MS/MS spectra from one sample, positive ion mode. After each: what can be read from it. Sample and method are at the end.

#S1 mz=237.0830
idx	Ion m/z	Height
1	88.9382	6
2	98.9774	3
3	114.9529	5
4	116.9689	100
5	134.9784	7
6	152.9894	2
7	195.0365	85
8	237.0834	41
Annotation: Likely calcium adduct ion: CaC8H21O3S+. It comes off at 5.1 min.

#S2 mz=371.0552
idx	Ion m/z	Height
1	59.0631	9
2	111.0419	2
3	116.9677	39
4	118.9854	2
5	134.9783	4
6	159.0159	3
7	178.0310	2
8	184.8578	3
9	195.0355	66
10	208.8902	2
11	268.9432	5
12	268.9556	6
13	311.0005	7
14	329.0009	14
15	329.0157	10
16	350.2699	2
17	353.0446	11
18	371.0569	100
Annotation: Reads as metal adduct ion. It comes off at 5.1 min.

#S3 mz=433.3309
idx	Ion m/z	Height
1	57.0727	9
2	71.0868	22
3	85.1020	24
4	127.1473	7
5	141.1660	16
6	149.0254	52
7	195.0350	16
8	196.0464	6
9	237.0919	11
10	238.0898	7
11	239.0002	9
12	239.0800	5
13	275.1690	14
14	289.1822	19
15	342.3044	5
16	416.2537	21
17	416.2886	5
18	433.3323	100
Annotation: Ion formula probably C27H45O4+. This scan alone may not settle the call. It comes off at 5.2 min.

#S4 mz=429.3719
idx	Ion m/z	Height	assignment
1	59.0615	4
2	109.1006	4	C8H13+
3	137.0908	3
4	165.0908	100	C10H13O2+
5	179.1086	3
6	193.0209	4
7	195.0330	11
8	205.1132	3
9	205.1263	3
10	235.0650	4
11	268.2660	5
12	310.9945	3
13	329.0048	7
14	369.2383	3
15	371.0538	34
16	383.3484	4
17	412.3952	4
18	429.3736	49	C29H49O2+ (precursor)
Annotation: Ion formula probably C29H49O2+. This scan alone may not settle the call. It comes off at 5.3 min.

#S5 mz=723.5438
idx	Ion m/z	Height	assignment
1	146.9818	1
2	500.4801	1
3	540.4754	28
4	664.4671	39	C36H68NNaO6P+ loss of C3H9N
5	721.2252	1
6	723.5396	100	C39H77N2NaO6P+ (precursor)
Annotation: A weak lead: SM 34:2;O2, C39H77N2O6P, [M+Na]+. It comes off at 5.3 min.

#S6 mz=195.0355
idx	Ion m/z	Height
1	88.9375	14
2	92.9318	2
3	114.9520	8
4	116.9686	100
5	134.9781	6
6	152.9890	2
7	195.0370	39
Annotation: Reads as inorganic or metal-containing ion. It comes off at 5.5 min.

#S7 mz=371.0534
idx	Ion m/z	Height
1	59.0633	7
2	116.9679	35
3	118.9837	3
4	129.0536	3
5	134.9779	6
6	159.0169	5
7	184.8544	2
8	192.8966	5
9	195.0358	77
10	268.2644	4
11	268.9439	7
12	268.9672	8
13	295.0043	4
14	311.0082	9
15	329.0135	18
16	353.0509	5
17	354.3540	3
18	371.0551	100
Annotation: Reads as metal adduct ion. It comes off at 5.6 min.

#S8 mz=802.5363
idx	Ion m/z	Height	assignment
1	146.9789	1
2	184.0759	3	C12H10NO+
3	597.4990	2
4	619.4699	11
5	742.4868	1
6	742.5406	1
7	743.4613	11	C41H69NaO8P+ loss of C3H9N
8	802.5351	100	C44H78NNaO8P+ (precursor)
Annotation: Probably PC 36:5, C44H78NO8P, as [M+Na]+. It comes off at 5.6 min.

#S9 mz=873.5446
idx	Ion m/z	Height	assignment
1	184.0753	5
2	195.0381	11
3	253.0893	28
4	327.2866	8
5	507.2591	6
6	558.2867	6
7	613.5167	100
8	679.3607	26
9	679.3932	7
10	730.5537	8
11	752.5211	9
12	753.5292	20	C39H78O11P+
13	774.5609	7
14	813.5287	27	C44H78O11P+ loss of C2H4O2
15	814.4963	5
16	829.5328	11
17	829.5680	5
18	873.5519	37	C46H82O13P+ (precursor)
Annotation: Likely formula C46H81O13P ([M+H]+, ion C46H82O13P+). Likely class: Glycerophospholipids. It comes off at 5.6 min.

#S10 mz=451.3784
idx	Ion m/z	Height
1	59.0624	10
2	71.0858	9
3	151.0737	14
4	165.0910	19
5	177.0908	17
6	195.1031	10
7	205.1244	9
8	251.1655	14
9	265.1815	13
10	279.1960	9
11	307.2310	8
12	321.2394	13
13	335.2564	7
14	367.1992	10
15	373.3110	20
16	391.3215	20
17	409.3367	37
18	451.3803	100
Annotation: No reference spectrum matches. No confident formula. Fragments with one fitting formula: 71.0858 C5H11+. It comes off at 5.7 min.

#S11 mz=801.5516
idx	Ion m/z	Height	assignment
1	203.1435	6	C14H19O+
2	219.1752	100	C15H23O+
3	728.4632	6	C44H62N3O6+ loss of C4H11N
4	784.5283	29	C48H70N3O6+ loss of NH3
5	801.5521	55	C48H73N4O6+ (precursor)
Annotation: Tentatively Irganox 3114, CC(C)(C)c1cc(Cn2c(=O)n(Cc3cc(C(C)(C)C)c(O)c(C(C)(C)C)c3)c(=O)n(Cc3cc(C(C)(C)C)c(O)c(C(C)(C)C)c3)c2=O)cc(C(C)(C)C)c1O (C48H69N3O6, [M+NH4]+). Likely class: Benzene and substituted derivatives. It comes off at 5.7 min.
Ranked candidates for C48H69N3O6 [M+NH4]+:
- Irganox 3114, CC(C)(C)c1cc(Cn2c(=O)n(Cc3cc(C(C)(C)C)c(O)c(C(C)(C)C)c3)c(=O)n(Cc3cc(C(C)(C)C)c(O)c(C(C)(C)C)c3)c2=O)cc(C(C)(C)C)c1O 0.66
- other 0.34

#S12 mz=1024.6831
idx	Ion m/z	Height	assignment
1	184.0735	8
2	264.2679	3
3	520.5094	12
4	830.5684	100	C44H80NO13+
5	844.6049	3
6	1006.6693	15	C52H96NO17+ loss of H2O
Annotation: Ion formula probably C52H98NO18+. Another ion of the same compound would help confirm this. It comes off at 5.8 min.

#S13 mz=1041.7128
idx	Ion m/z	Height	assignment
1	219.1734	2
2	264.2697	6	C18H34N+
3	502.4928	5
4	520.5094	53
5	538.5246	13
6	682.5700	4
7	700.5744	3
8	844.6087	9
9	847.5482	3
10	847.6000	3
11	862.6173	5	C42H88NO16+
12	1006.6709	75	C52H96NO17+ loss of H2O + NH3
13	1007.5054	2
14	1024.5168	4
15	1024.5913	2
16	1024.6803	100	C52H98NO18+ loss of NH3
17	1024.7429	5
18	1041.7174	6	C52H101N2O18+ (precursor)
Annotation: Likely formula C52H97NO18 ([M+NH4]+, ion C52H101N2O18+). Likely class: Sphingolipids. It comes off at 5.8 min.
Ranked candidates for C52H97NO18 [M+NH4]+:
- CCCCCCCCCCCCCC=CC(O)C(COC1OC(CO)C(OC2OC(CO)C(OC3OC(CO)C(O)C(O)C3O)C(O)C2O)C(O)C1O)NC(=O)CCCCCCCCCCCCCCC 0.30
- iGb3Cer d18:0/16:1, CCCCCCCCCC=CCCCCC(=O)NC(COC1OC(CO)C(OC2OC(CO)C(O)C(OC3OC(CO)C(O)C(O)C3O)C2O)C(O)C1O)C(O)CCCCCCCCCCCCCCC 0.09
- CCCCCCCCCCCCCC=CC(O)C(COC1OC(COC2OC(COC3OC(CO)C(O)C(O)C3O)C(O)C(O)C2O)C(O)C(O)C1O)NC(=O)CCCCCCCCCCCCCCC 0.06
- CCCCCCCCCCC=CCCCCCCCCCCCC(=O)NC(COC1OC(CO)C(OC2OC(CO)C(OC3OC(CO)C(O)C(O)C3O)C(O)C2O)C(O)C1O)C(O)CCCCCCC 0.03
- other 0.52

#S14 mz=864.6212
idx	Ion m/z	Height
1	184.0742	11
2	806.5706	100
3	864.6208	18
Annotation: A weak lead: Hex2Cer 34:1;O2, C46H87NO13, [M+H]+. The selected precursor is its M+2 isotope peak. It comes off at 6.0 min.

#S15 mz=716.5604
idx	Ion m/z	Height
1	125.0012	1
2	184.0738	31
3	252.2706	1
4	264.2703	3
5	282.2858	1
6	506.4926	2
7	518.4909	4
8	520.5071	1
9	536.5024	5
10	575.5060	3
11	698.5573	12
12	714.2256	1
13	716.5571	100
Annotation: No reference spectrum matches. Tentative formulas, best first: C47H74NO4+, score 0.20. Neutral losses: C6H12O6 to 536.5024. It comes off at 6.0 min.

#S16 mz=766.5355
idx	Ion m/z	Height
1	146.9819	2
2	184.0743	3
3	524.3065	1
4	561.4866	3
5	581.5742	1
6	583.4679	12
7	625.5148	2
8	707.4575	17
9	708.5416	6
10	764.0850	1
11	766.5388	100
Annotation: The ion is C41H78NNaO8P+. It comes off at 6.0 min.

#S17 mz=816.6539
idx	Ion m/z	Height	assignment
1	184.0742	16	C5H15NO4P+
2	758.5680	100	C42H81NO8P+ loss of C4H10
Annotation: Ion formula probably C46H91NO8P+. This scan alone may not settle the call. It comes off at 6.3 min.

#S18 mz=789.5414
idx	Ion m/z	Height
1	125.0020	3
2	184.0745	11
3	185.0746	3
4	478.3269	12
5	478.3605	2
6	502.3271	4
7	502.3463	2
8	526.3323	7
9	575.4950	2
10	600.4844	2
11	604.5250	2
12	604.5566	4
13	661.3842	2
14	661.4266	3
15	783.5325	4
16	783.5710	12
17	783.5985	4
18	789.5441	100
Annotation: Ion formula probably C41H78N2O10P+. It comes off at 6.3 min.

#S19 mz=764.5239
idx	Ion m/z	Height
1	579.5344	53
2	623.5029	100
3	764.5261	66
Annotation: The ion is C43H75NO8P+. It comes off at 6.3 min.

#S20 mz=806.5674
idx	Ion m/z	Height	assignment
1	146.9820	1	C2H5NaO4P+
2	184.0739	14
3	601.5212	3
4	623.5017	11
5	747.4954	14	C41H73NaO8P+ loss of C3H9N
6	784.5876	1
7	785.5889	1
8	786.5898	1
9	803.9896	2
10	806.5658	100	C44H82NNaO8P+ (precursor)
Annotation: Ion formula probably C44H82NNaO8P+. Likely class: Glycerophospholipids. This scan alone may not settle the call. It comes off at 6.5 min.

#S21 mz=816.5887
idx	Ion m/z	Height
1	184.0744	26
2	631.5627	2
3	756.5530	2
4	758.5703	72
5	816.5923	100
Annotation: The ion is C48H83NO7P+. This scan alone may not settle the call. It comes off at 6.6 min.

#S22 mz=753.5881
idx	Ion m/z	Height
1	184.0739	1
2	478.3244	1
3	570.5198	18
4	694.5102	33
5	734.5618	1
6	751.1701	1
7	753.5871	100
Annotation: Ion formula probably C41H83N2NaO6P+. This scan alone may not settle the call. It comes off at 6.6 min.

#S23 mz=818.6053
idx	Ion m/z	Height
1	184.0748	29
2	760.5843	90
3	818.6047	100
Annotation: Likely formula C48H84NO7P ([M+H]+, ion C48H85NO7P+). It comes off at 6.7 min.

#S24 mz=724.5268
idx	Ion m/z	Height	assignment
1	203.1798	5	C15H23+
2	266.2848	6	C18H36N+
3	269.2262	4	C20H29+
4	279.2685	6	C19H35O+
5	330.2797	2
6	361.2743	96	C23H37O3+
7	364.2618	58
8	438.3004	3
9	484.2817	10	C25H43NO6P+
10	583.5076	35	C39H67O3+
11	706.5098	6
12	722.2114	3
13	724.5238	100	C41H75NO7P+ (precursor)
Annotation: A weak lead: PE O-36:5, C41H74NO7P, [M+H]+. It comes off at 6.7 min.

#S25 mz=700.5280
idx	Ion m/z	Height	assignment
1	266.2840	3	C18H36N+
2	279.2686	3	C19H35O+
3	337.2739	73	C21H37O3+
4	364.2613	34	C18H39NO4P+
5	460.2828	5	C23H43NO6P+
6	559.5065	22	C37H67O3+
7	682.5147	2
8	700.5265	100	C39H75NO7P+ (precursor)
Annotation: A weak lead: PE O-34:3, C39H74NO7P, [M+H]+. It comes off at 6.8 min.

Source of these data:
Source: Homo sapiens
Material: blood plasma
Treatment: electroconvulsive therapy
Clinical group: treatment-resistant depression
Method: QTOF positive mode
Time: about 3 weeks, before tenth ECT
Study: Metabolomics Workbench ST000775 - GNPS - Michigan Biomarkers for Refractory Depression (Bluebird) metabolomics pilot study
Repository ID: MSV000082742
